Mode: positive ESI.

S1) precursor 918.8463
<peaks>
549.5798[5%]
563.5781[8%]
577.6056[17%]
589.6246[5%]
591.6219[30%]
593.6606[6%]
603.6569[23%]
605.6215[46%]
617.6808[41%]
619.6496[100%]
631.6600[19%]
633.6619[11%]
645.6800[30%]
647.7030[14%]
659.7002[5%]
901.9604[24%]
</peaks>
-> Tentative composition C58H112NO6+. Elutes at 1748 s.

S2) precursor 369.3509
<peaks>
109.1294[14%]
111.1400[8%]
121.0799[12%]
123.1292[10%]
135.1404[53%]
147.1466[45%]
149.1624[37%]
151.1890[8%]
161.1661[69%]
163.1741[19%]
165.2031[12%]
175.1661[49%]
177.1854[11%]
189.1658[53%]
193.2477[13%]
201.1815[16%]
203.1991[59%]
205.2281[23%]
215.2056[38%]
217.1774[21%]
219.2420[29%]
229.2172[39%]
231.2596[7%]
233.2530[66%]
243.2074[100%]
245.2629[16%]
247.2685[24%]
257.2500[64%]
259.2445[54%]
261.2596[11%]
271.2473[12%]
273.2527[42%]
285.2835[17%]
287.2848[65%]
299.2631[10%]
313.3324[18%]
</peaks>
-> Tentative composition C27H45+. This scan alone may not settle the call. Much of the strong signal is not assigned to this ion. Elutes at 1756 s.

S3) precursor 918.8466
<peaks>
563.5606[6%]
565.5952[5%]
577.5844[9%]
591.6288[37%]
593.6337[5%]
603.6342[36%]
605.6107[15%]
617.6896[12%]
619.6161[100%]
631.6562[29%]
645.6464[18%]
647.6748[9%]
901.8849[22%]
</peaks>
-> Tentative composition C58H112NO6+. Elutes at 1740 s.

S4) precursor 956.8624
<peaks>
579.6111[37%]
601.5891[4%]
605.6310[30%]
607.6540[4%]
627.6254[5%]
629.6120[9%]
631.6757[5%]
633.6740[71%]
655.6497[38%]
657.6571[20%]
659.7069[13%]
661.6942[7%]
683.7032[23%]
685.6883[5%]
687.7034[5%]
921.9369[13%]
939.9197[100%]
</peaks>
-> Tentative composition C61H114NO6+. Elutes at 1750 s.

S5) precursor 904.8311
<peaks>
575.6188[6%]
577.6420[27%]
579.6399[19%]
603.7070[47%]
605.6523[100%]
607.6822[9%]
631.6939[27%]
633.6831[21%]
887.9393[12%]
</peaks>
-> Tentative composition C57H110NO6+. Elutes at 1739 s.

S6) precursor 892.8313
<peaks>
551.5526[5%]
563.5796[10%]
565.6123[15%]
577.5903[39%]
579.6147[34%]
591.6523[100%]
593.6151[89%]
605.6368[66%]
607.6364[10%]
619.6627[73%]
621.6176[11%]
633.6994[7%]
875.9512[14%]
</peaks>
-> Tentative composition C56H110NO6+. Elutes at 1751 s.

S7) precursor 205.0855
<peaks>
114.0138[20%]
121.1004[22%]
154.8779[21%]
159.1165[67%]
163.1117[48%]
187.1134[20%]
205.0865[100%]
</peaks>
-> Tentative composition C12H13O3+. This scan alone may not settle the call. Elutes at 1745 s.

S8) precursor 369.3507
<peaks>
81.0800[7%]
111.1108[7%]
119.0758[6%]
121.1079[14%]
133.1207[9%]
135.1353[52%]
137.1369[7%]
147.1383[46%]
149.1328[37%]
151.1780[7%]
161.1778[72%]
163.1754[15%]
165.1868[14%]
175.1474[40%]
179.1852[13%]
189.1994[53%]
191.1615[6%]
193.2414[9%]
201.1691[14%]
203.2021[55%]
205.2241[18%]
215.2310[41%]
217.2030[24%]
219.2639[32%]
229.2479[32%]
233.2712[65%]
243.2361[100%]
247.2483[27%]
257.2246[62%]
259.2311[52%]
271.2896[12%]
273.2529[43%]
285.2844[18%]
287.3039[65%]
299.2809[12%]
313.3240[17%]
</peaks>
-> Tentative composition C27H45+. This scan alone may not settle the call. Much of the strong signal is not assigned to this ion. Elutes at 1739 s.

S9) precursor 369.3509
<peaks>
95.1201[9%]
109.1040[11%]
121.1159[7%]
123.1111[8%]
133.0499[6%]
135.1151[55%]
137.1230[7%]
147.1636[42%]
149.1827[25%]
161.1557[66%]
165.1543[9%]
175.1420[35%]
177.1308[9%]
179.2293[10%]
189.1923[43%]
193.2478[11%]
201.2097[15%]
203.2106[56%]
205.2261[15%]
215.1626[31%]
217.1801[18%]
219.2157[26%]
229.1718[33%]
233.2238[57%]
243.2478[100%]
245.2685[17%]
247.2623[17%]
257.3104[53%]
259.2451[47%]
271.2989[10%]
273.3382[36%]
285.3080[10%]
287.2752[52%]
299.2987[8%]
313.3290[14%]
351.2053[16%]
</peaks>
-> Ion formula C27H45+; adduct and structure open. This scan alone may not settle the call. Much of the strong signal is not assigned to this ion. Elutes at 1749 s.

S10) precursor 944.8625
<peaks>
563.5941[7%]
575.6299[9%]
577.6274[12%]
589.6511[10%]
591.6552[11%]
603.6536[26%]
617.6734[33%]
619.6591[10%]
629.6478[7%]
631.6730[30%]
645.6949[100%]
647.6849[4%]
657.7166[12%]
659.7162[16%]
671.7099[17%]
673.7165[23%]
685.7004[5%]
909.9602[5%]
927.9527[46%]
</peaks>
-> Tentative composition C60H114NO6+. Elutes at 1743 s.

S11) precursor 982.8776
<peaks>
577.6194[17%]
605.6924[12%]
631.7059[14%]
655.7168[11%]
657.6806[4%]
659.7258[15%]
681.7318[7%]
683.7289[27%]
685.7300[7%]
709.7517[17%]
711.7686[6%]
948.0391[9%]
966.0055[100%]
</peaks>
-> Tentative composition C63H116NO6+. This scan alone may not settle the call. Elutes at 1744 s.

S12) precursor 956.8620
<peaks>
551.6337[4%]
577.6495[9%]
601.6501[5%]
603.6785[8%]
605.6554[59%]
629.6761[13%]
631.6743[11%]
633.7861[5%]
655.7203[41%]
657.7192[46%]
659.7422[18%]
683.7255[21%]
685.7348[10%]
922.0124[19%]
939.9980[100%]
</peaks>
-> Tentative composition C61H114NO6+. Elutes at 1741 s.

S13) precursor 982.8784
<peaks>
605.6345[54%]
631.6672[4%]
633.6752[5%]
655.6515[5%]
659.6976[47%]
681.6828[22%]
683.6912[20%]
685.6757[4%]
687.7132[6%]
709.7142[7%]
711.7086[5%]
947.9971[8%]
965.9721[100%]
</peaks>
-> Tentative composition C63H116NO6+. Elutes at 1753 s.

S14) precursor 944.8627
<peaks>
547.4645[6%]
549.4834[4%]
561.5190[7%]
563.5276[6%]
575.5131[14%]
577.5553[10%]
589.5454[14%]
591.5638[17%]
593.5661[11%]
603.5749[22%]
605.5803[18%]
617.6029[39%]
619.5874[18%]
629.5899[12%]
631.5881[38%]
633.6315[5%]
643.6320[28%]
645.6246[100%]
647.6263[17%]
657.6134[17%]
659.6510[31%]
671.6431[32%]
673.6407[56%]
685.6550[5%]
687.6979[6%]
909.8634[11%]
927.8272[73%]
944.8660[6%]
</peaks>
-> Tentative composition C60H114NO6+. Elutes at 1751 s.

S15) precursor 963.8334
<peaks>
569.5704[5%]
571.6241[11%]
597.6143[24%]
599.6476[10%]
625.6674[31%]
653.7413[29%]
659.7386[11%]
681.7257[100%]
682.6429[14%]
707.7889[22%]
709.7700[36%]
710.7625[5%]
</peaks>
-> Tentative composition C61H112NaO6+. This scan alone may not settle the call. Elutes at 1759 s.

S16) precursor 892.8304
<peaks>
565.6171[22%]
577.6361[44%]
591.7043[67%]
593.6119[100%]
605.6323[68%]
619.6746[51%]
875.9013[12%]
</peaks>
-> Tentative composition C56H110NO6+. Elutes at 1738 s.

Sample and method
Source: Homo sapiens
Mass spectrometer: LTQ Orbitrap Velos
Preparation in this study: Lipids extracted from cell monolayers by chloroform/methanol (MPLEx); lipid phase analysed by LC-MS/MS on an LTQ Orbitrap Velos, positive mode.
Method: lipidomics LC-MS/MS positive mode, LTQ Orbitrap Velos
Extract: chloroform/methanol lipid phase (MPLEx)
Treatment: mock infection (no virus)
Time: 72 h
Material: hepatocarcinoma cell line cells
Data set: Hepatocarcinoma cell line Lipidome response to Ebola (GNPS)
